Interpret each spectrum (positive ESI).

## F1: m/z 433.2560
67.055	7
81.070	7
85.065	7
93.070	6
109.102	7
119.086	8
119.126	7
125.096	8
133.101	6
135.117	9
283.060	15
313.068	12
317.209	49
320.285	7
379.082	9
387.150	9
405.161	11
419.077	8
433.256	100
Fragments with one fitting formula: 133.101 C10H13+, 125.096 C8H13O+, 119.086 C9H11+, 109.102 C8H13+, 93.070 C7H9+, 85.065 C5H9O+, 81.070 C6H9+, 67.055 C5H7+. Formula: undetermined. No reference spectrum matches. tR 6.1 min.

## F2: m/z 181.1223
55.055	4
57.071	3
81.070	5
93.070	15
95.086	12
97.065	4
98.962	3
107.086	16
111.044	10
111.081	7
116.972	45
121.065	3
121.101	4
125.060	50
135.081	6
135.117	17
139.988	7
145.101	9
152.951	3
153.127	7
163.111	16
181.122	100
Fragments with one fitting formula: 153.127 C10H17O+, 135.081 C9H11O+, 125.060 C7H9O2+, 121.065 C8H9O+, 111.081 C7H11O+, 111.044 C6H7O2+, 107.086 C8H11+, 97.065 C6H9O+, 95.086 C7H11+, 93.070 C7H9+, 81.070 C6H9+, 55.055 C4H7+. Formula: undetermined. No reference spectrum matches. tR 6.1 min.

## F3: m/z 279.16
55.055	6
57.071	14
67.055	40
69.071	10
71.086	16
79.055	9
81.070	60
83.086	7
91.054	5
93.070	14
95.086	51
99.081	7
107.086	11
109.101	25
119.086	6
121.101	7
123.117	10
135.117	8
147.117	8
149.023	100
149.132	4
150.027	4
Fragments with one fitting formula: 147.117 C11H15+, 123.117 C9H15+, 119.086 C9H11+, 109.101 C8H13+, 107.086 C8H11+, 99.081 C6H11O+, 95.086 C7H11+, 93.070 C7H9+, 91.054 C7H7+, 83.086 C6H11+, 81.070 C6H9+, 79.055 C6H7+, 71.086 C5H11+, 69.071 C5H9+, 67.055 C5H7+, 55.055 C4H7+. Formula: undetermined. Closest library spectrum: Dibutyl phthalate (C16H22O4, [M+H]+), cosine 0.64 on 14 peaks; too weak to name it. tR 6.1 min.

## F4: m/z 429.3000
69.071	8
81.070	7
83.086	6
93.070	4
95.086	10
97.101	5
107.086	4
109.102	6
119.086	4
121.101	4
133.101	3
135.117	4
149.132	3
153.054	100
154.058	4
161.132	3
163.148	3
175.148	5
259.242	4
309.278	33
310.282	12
Fragments with one fitting formula: 109.102 C8H13+, 95.086 C7H11+, 83.086 C6H11+, 81.070 C6H9+. Formula: undetermined. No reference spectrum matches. tR 6.1 min.

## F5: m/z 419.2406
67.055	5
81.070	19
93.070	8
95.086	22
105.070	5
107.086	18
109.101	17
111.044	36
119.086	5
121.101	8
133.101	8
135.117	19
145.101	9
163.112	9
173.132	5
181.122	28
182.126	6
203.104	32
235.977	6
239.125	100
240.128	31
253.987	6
Fragments with one fitting formula: 145.101 C11H13+, 133.101 C10H13+, 119.086 C9H11+, 111.044 C6H7O2+, 109.101 C8H13+, 107.086 C8H11+, 105.070 C8H9+, 95.086 C7H11+, 93.070 C7H9+, 81.070 C6H9+, 67.055 C5H7+. Formula: undetermined. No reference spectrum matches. tR 6.1 min.

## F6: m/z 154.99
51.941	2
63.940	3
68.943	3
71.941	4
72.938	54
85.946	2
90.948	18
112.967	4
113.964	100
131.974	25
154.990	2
Likely inorganic or metal-containing ion. (p = 0.80). tR 6.1 min.

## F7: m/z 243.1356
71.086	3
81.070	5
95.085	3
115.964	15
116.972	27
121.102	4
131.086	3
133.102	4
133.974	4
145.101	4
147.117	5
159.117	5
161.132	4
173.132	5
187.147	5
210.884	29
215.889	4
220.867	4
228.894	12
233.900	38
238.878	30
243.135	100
Fragments with one fitting formula: 173.132 C13H17+, 159.117 C12H15+, 147.117 C11H15+, 145.101 C11H13+, 133.102 C10H13+, 131.086 C10H11+, 95.085 C7H11+, 81.070 C6H9+, 71.086 C5H11+. Formula: undetermined. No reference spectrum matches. tR 6.1 min.

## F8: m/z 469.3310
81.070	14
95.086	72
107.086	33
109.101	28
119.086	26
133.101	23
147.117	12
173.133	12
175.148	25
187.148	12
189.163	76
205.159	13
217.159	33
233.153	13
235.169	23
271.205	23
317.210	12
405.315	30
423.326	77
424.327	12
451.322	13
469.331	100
Fragments with one fitting formula: 173.133 C13H17+, 147.117 C11H15+, 133.101 C10H13+, 119.086 C9H11+, 109.101 C8H13+, 107.086 C8H11+, 95.086 C7H11+, 81.070 C6H9+. Formula: undetermined. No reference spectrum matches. tR 6.1 min.

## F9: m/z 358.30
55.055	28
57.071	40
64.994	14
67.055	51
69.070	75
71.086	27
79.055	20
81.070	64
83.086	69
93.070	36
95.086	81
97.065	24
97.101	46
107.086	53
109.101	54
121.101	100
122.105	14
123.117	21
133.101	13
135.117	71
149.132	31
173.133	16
Fragments with one fitting formula: 149.132 C11H17+, 133.101 C10H13+, 123.117 C9H15+, 109.101 C8H13+, 107.086 C8H11+, 97.101 C7H13+, 97.065 C6H9O+, 95.086 C7H11+, 93.070 C7H9+, 83.086 C6H11+, 81.070 C6H9+, 79.055 C6H7+, 71.086 C5H11+, 69.070 C5H9+, 67.055 C5H7+, 57.071 C4H9+. Formula: undetermined. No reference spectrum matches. tR 6.1 min.

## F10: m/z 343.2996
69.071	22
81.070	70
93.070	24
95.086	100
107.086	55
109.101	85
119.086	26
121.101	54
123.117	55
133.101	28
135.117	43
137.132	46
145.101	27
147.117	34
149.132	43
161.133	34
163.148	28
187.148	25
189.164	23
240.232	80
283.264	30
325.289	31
Fragments with one fitting formula: 163.148 C12H19+, 161.133 C12H17+, 149.132 C11H17+, 147.117 C11H15+, 145.101 C11H13+, 137.132 C10H17+, 133.101 C10H13+, 123.117 C9H15+, 119.086 C9H11+, 109.101 C8H13+, 107.086 C8H11+, 95.086 C7H11+, 93.070 C7H9+, 81.070 C6H9+, 69.071 C5H9+. Formula: undetermined. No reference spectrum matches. tR 6.2 min.

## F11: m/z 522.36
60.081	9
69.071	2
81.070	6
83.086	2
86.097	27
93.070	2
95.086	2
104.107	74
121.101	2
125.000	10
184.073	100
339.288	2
Fragments with one fitting formula: 104.107 C5H14NO+, 86.097 C5H12N+, 81.070 C6H9+, 60.081 C3H10N+. Often a marker: 104.107 (choline); isomers are possible. Formula: undetermined. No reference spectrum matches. tR 6.2 min.

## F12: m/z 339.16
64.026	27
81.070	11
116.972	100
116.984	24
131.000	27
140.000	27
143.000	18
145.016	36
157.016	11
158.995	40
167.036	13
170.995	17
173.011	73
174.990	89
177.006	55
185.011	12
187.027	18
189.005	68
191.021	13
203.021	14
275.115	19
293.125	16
Fragments with one fitting formula: 81.070 C6H9+. Formula: undetermined. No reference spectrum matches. tR 6.2 min.

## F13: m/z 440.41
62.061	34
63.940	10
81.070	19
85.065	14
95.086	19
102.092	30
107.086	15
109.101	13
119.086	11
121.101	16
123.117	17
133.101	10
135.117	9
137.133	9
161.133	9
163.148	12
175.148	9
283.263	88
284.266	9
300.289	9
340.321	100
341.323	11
Fragments with one fitting formula: 161.133 C12H17+, 137.133 C10H17+, 133.101 C10H13+, 123.117 C9H15+, 119.086 C9H11+, 109.101 C8H13+, 107.086 C8H11+, 102.092 C5H12NO+, 95.086 C7H11+, 85.065 C5H9O+, 81.070 C6H9+, 62.061 C2H8NO+. Formula: undetermined. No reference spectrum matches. tR 6.2 min.

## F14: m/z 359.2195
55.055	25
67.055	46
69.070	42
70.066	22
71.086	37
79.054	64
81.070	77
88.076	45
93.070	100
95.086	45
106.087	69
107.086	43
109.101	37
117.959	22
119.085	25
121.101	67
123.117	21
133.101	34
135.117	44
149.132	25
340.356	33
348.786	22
Fragments with one fitting formula: 133.101 C10H13+, 123.117 C9H15+, 119.085 C9H11+, 109.101 C8H13+, 107.086 C8H11+, 106.087 C4H12NO2+, 95.086 C7H11+, 93.070 C7H9+, 88.076 C4H10NO+, 81.070 C6H9+, 79.054 C6H7+, 71.086 C5H11+, 70.066 C4H8N+, 69.070 C5H9+, 67.055 C5H7+. Often a marker: 70.066 (proline immonium); isomers are possible. Formula: undetermined. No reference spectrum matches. tR 6.2 min.

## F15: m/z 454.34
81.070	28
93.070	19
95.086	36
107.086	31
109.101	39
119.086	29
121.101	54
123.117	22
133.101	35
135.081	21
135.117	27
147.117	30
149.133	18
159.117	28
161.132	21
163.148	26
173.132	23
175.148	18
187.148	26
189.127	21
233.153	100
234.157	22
Ion formula C30H45O3+; adduct and structure open. What was isolated is the M+1 isotope of that ion. (p = 0.92). tR 6.3 min.

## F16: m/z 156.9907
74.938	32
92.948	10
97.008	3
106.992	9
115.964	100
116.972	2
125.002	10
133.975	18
Likely inorganic or metal-containing ion. This scan alone may not settle the call. (p = 0.78). tR 6.3 min.

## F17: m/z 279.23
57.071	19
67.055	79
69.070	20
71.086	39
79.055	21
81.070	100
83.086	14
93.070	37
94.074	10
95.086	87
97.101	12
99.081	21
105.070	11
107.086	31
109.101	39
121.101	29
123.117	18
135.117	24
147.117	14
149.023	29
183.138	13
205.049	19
Fragments with one fitting formula: 147.117 C11H15+, 123.117 C9H15+, 99.081 C6H11O+, 97.101 C7H13+, 83.086 C6H11+, 79.055 C6H7+, 71.086 C5H11+, 69.070 C5H9+, 67.055 C5H7+, 57.071 C4H9+. Formula: undetermined. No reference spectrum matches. tR 6.3 min.

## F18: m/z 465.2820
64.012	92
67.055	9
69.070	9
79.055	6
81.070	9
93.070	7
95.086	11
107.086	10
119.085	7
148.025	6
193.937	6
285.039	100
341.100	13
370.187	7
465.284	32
Fragments with one fitting formula: 107.086 C8H11+, 95.086 C7H11+, 93.070 C7H9+, 81.070 C6H9+, 79.055 C6H7+, 69.070 C5H9+, 67.055 C5H7+. Formula: undetermined. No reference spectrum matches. tR 6.3 min.

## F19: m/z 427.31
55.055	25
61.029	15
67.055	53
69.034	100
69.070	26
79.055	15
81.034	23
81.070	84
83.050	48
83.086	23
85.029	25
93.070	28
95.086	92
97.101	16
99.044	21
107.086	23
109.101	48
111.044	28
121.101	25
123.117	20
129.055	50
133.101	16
Fragments with one fitting formula: 133.101 C10H13+, 129.055 C6H9O3+, 123.117 C9H15+, 111.044 C6H7O2+, 109.101 C8H13+, 107.086 C8H11+, 99.044 C5H7O2+, 97.101 C7H13+, 95.086 C7H11+, 93.070 C7H9+, 85.029 C4H5O2+, 83.086 C6H11+, 83.050 C5H7O+, 81.070 C6H9+, 81.034 C5H5O+, 79.055 C6H7+, 69.070 C5H9+, 69.034 C4H5O+, 67.055 C5H7+, 61.029 C2H5O2+, 55.055 C4H7+. Formula: undetermined. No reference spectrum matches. tR 6.3 min.

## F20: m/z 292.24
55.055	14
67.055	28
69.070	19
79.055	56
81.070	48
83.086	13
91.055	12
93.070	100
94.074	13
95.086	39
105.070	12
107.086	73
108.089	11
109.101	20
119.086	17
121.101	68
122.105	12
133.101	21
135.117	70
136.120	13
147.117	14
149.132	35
Fragments with one fitting formula: 149.132 C11H17+, 147.117 C11H15+, 133.101 C10H13+, 119.086 C9H11+, 109.101 C8H13+, 107.086 C8H11+, 105.070 C8H9+, 95.086 C7H11+, 93.070 C7H9+, 91.055 C7H7+, 83.086 C6H11+, 81.070 C6H9+, 79.055 C6H7+, 69.070 C5H9+, 67.055 C5H7+. Formula: undetermined. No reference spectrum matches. tR 6.3 min.

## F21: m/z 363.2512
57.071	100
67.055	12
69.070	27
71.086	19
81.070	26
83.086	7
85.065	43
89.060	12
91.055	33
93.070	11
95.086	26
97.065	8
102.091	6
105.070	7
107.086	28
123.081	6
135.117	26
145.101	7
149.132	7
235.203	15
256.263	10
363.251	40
Fragments with one fitting formula: 149.132 C11H17+, 145.101 C11H13+, 123.081 C8H11O+, 107.086 C8H11+, 105.070 C8H9+, 102.091 C5H12NO+, 97.065 C6H9O+, 95.086 C7H11+, 93.070 C7H9+, 91.055 C7H7+, 89.060 C4H9O2+, 85.065 C5H9O+, 83.086 C6H11+, 81.070 C6H9+, 71.086 C5H11+, 69.070 C5H9+, 67.055 C5H7+, 57.071 C4H9+. Often a marker: 91.055 (benzyl or tropylium); isomers are possible. Formula: undetermined. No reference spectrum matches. tR 6.3 min.

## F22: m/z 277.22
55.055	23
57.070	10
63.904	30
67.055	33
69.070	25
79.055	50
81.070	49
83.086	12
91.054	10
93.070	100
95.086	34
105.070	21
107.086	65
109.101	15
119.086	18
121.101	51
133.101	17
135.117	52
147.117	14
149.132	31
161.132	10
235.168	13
Fragments with one fitting formula: 69.070 C5H9+, 67.055 C5H7+, 57.070 C4H9+. Formula: undetermined. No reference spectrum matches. tR 6.4 min.

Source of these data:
Sample origin: Euphorbiaceae
Instrument: Q-Exactive Plus
Preparation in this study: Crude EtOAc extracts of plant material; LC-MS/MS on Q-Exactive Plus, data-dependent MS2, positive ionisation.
Setting: New Caledonia
Method: Q-Exactive Plus, ddMS2, positive mode
Extract: ethyl acetate
Material: plant crude extract
Dataset: New Caledonian Euphorbiaceae part2
MassIVE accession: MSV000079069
